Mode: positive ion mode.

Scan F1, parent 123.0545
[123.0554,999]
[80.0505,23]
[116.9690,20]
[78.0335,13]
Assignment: Ion formula C6H7N2O+; adduct and structure open. A better scan would help confirm this. It comes off at 639 s.

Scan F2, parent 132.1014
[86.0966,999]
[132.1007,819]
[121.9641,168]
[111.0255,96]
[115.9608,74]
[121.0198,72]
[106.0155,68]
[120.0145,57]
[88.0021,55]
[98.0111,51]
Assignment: [M+H]+ of C6H13NO2; a weak lead is Leucine, CC(C)CC(N)C(=O)O or something close to it. Class: Carboxylic acids and derivatives. A better scan would help confirm this. Estimated probability 0.58. It comes off at 625 s.
Structure candidates for C6H13NO2 [M+H]+, most likely first: 58% Leucine, CC(C)CC(N)C(=O)O; 8% Isoleucine, CCC(C)C(N)C(=O)O; 34% not listed
Peak assignments: 132.1007 precursor; 86.0966 C5H12N+ (loss of CH2O2)

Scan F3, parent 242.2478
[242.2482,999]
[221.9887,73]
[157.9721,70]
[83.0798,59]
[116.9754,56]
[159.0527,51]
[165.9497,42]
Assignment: Tentative composition C15H32NO+. A better scan would help confirm this. It comes off at 644 s.

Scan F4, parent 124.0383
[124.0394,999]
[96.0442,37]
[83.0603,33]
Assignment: C6H6NO2+; most likely C6H5NO2 as [M+H]+. No structure assigned. A better scan would help confirm this. Estimated probability 0.80. It comes off at 644 s.
Structure candidates for C6H5NO2 [M+H]+, most likely first: 49% nicotinic acid, O=C(O)c1cccnc1; 8% Isonicotinic acid, O=C(O)c1ccncc1; 4% Picolinic acid, O=C(O)c1ccccn1; 39% not listed
Peak assignments: 124.0394 precursor; 96.0442 C5H6NO+ (loss of CO)

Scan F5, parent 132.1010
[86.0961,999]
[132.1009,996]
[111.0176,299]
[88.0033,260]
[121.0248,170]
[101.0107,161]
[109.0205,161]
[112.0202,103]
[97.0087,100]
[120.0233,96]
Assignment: Tentative composition C6H14NO2+. A better scan would help confirm this. It comes off at 659 s.

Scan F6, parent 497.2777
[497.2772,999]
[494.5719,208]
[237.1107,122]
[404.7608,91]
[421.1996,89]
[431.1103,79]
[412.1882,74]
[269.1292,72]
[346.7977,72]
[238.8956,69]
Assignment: Ion formula C28H43NaO4P+; adduct and structure open. Another ion of the same compound would help confirm this. It comes off at 654 s.

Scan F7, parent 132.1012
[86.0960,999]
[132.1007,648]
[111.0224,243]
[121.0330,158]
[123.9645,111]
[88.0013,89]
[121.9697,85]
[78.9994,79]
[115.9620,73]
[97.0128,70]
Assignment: C6H14NO2+; most likely C6H13NO2 as [M+H]+. No structure assigned. Class: Carboxylic acids and derivatives. A better scan would help confirm this. Estimated probability 0.92. It comes off at 656 s.
Structure candidates for C6H13NO2 [M+H]+, most likely first: 42% Leucine, CC(C)CC(N)C(=O)O; 8% Isoleucine, CCC(C)C(N)C(=O)O; 50% not listed
Peak assignments: 132.1007 precursor; 86.0960 C5H12N+ (loss of CH2O2)

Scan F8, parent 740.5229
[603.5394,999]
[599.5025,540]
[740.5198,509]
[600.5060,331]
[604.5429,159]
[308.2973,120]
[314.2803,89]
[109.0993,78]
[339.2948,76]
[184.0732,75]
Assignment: Tentative composition C41H75NO8P+. It comes off at 631 s.

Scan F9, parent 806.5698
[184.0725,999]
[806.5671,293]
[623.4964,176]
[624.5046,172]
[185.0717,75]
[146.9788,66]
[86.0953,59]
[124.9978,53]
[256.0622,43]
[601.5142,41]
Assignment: C46H81NO8P+; most likely C46H80NO8P as [M+H]+. No structure assigned. Class: Glycerophospholipids. Estimated probability 0.84. It comes off at 627 s.
Peak assignments: 806.5671 precursor; 601.5142 C39H69O4+; 184.0725 C5H15NO4P+; 86.0953 C5H12N+

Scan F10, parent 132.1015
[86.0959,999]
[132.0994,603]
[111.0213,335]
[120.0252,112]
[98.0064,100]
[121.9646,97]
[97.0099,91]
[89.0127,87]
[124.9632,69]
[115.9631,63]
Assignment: Neutral losses: CH2O2 to 86.0959. No formula scored well. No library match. It comes off at 622 s.

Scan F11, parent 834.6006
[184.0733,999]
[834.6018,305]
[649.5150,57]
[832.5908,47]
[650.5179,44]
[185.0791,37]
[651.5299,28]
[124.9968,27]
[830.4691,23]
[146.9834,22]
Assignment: C48H85NO8P+; most likely C48H84NO8P as [M+H]+. No structure assigned. Class: Glycerophospholipids. Estimated probability 0.99. It comes off at 663 s.
Peak assignments: 834.6018 precursor; 184.0733 C5H15NO4P+

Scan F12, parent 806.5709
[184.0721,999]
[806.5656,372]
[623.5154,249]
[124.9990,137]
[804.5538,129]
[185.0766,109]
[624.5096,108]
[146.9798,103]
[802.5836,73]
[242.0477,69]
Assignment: C46H81NO8P+; most likely C46H80NO8P as [M+H]+. No structure assigned. Class: Glycerophospholipids. Estimated probability 0.94. It comes off at 629 s.
Peak assignments: 806.5656 precursor; 184.0721 C5H15NO4P+; 124.9990 C2H6O4P+

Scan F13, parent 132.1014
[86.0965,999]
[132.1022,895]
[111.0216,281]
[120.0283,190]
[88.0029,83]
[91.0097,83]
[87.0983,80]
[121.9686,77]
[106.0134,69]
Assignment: [M+H]+ of C6H13NO2; a weak lead is Leucine, CC(C)CC(N)C(=O)O or something close to it. Class: Carboxylic acids and derivatives. A better scan would help confirm this. Estimated probability 0.58. It comes off at 624 s.
Structure candidates for C6H13NO2 [M+H]+, most likely first: 58% Leucine, CC(C)CC(N)C(=O)O; 8% Isoleucine, CCC(C)C(N)C(=O)O; 34% not listed
Peak assignments: 132.1022 precursor; 86.0965 C5H12N+ (loss of CH2O2)

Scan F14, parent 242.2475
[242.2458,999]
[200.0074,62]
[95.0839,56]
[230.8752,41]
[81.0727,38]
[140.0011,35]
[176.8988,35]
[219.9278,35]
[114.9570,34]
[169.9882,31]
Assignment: Tentative composition C15H32NO+. A better scan would help confirm this. It comes off at 653 s.

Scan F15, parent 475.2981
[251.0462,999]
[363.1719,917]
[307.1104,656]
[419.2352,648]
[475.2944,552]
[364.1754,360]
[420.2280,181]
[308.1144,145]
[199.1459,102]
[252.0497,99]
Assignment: C28H44O4P+; most likely C28H43O4P as [M+H]+. No structure assigned. Class: Organic phosphoric acids and derivatives. Estimated probability 0.85. It comes off at 650 s.
Structure candidates for C28H43O4P [M+H]+, most likely first: 30% bis(2,4-ditert-butylphenyl) hydrogen phosphate, CC(C)(C)c1ccc(OP(=O)(O)Oc2ccc(C(C)(C)C)cc2C(C)(C)C)c(C(C)(C)C)c1; 7% bis(2,6-ditert-butylphenyl) hydrogen phosphate, CC(C)(C)c1cccc(C(C)(C)C)c1OP(=O)(O)Oc1c(C(C)(C)C)cccc1C(C)(C)C; 4% CC(C)(C)CC(C)(C)c1ccc(OP(=O)(O)Oc2ccc(C(C)(C)CC(C)(C)C)cc2)cc1; 3% bis(3,5-ditert-butylphenyl) hydrogen phosphate, CC(C)(C)c1cc(OP(=O)(O)Oc2cc(C(C)(C)C)cc(C(C)(C)C)c2)cc(C(C)(C)C)c1; 56% not listed
Peak assignments: 475.2944 precursor; 419.2352 C24H36O4P+ (loss of C4H8); 363.1719 C20H28O4P+ (loss of C8H16); 307.1104 C16H20O4P+ (loss of C12H24); 251.0462 C12H12O4P+; 199.1459 C15H19+

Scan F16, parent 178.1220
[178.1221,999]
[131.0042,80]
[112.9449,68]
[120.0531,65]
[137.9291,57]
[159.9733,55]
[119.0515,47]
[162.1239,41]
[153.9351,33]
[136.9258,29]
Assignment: Ion formula C11H16NO+; adduct and structure open. A better scan would help confirm this. It comes off at 661 s.

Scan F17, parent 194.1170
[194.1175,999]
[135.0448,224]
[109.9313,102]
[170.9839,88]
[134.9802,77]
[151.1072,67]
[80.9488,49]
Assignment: Tentative composition C11H16NO2+. It comes off at 638 s.

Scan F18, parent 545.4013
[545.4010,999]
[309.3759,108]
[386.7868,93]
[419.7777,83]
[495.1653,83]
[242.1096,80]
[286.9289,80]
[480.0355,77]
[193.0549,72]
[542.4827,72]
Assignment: Tentative composition C28H58NaO8+. Another ion of the same compound would help confirm this. It comes off at 620 s.

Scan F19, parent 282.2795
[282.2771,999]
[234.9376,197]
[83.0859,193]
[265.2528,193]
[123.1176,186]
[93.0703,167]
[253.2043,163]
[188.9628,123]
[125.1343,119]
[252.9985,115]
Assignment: Tentative composition C18H36NO+. It comes off at 616 s.

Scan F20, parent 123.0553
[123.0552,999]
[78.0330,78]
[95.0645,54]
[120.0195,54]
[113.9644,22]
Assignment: C6H7N2O+; most likely C6H6N2O as [M+H]+. No structure assigned. It comes off at 619 s.

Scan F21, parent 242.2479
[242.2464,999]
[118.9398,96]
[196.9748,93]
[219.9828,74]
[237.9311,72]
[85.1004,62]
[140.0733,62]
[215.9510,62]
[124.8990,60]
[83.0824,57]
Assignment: Tentative composition C15H32NO+. A better scan would help confirm this. It comes off at 646 s.

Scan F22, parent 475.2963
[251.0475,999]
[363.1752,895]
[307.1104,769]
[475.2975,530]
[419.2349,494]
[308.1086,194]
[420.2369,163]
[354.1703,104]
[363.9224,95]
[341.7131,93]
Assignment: Ion formula C28H44O4P+; adduct and structure open. A better scan would help confirm this. It comes off at 653 s.

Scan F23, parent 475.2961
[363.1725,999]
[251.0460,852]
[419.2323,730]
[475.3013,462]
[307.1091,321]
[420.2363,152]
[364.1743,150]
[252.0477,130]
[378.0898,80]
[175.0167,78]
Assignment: Tentatively bis(2,4-ditert-butylphenyl) hydrogen phosphate, CC(C)(C)c1ccc(OP(=O)(O)Oc2ccc(C(C)(C)C)cc2C(C)(C)C)c(C(C)(C)C)c1 (C28H43O4P, [M+H]+). Estimated probability 0.54. It comes off at 652 s.
Structure candidates for C28H43O4P [M+H]+, most likely first: 54% bis(2,4-ditert-butylphenyl) hydrogen phosphate, CC(C)(C)c1ccc(OP(=O)(O)Oc2ccc(C(C)(C)C)cc2C(C)(C)C)c(C(C)(C)C)c1; 4% bis(3,5-ditert-butylphenyl) hydrogen phosphate, CC(C)(C)c1cc(OP(=O)(O)Oc2cc(C(C)(C)C)cc(C(C)(C)C)c2)cc(C(C)(C)C)c1; 42% not listed
Peak assignments: 419.2323 C24H36O4P+ (loss of C4H8); 363.1725 C20H28O4P+ (loss of C8H16); 307.1091 C16H20O4P+ (loss of C12H24); 251.0460 C12H12O4P+

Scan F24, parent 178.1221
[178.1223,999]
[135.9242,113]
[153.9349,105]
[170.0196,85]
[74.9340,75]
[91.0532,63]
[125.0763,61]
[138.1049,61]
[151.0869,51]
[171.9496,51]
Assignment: C11H16NO+; most likely C11H15NO as [M+H]+. No structure assigned. It comes off at 657 s.

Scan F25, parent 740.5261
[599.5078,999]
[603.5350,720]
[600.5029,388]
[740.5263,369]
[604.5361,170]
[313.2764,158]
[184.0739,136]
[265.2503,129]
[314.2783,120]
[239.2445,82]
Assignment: Ion formula C41H75NO8P+; adduct and structure open. Class: Glycerophospholipids. Estimated probability 0.91. It comes off at 633 s.
Peak assignments: 740.5263 precursor; 603.5350 C39H71O4+ (loss of C2H4NO4P); 313.2764 C22H35N+•; 265.2503 C18H33O+

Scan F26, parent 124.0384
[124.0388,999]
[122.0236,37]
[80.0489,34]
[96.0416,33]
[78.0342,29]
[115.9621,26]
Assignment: Ion formula C6H6NO2+; adduct and structure open. It comes off at 642 s.

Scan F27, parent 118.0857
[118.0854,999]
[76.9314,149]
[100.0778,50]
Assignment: Tentative composition C5H12NO2+. A better scan would help confirm this. It comes off at 642 s.

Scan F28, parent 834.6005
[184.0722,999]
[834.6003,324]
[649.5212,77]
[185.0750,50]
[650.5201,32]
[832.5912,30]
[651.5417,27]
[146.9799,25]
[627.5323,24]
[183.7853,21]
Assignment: C48H85NO8P+; most likely C48H84NO8P as [M+H]+. No structure assigned. Class: Glycerophospholipids. Estimated probability 0.94. It comes off at 664 s.
Peak assignments: 834.6003 precursor; 184.0722 C5H15NO4P+

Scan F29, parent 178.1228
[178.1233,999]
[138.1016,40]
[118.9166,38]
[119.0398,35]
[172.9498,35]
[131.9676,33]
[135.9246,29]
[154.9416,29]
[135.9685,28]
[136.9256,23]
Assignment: Tentative composition C11H16NO+. It comes off at 623 s.

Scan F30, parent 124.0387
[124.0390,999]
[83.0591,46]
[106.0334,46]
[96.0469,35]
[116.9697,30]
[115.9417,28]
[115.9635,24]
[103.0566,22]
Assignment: Tentative composition C6H6NO2+. It comes off at 641 s.

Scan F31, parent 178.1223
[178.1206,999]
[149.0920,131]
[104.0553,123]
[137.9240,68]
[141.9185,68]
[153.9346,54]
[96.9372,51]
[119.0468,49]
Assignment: Tentative composition C11H16NO+. It comes off at 622 s.

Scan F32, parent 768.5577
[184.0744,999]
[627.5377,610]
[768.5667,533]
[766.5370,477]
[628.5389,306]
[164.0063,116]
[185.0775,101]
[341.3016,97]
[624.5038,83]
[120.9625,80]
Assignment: Neutral losses: C2H8NO4P to 627.5377. No formula scored well. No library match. It comes off at 642 s.

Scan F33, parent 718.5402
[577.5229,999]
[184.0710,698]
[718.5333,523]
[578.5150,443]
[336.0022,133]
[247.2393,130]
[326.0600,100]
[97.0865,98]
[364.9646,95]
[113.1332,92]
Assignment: Ion formula C39H77NO8P+; adduct and structure open. Class: Glycerophospholipids. Estimated probability 0.97. It comes off at 628 s.
Peak assignments: 718.5333 precursor; 578.5150 C36H68NO4+ (loss of C3H9O4P); 247.2393 C18H31+; 184.0710 C9H12O4+•; 113.1332 C8H17+

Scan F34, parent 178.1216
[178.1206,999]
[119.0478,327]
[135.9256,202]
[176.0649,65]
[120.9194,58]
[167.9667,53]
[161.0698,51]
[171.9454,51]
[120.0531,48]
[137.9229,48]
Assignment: Tentative composition C11H16NO+. A better scan would help confirm this. It comes off at 656 s.

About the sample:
Mass spectrometer: maXis
Run type: pooled QC
Title: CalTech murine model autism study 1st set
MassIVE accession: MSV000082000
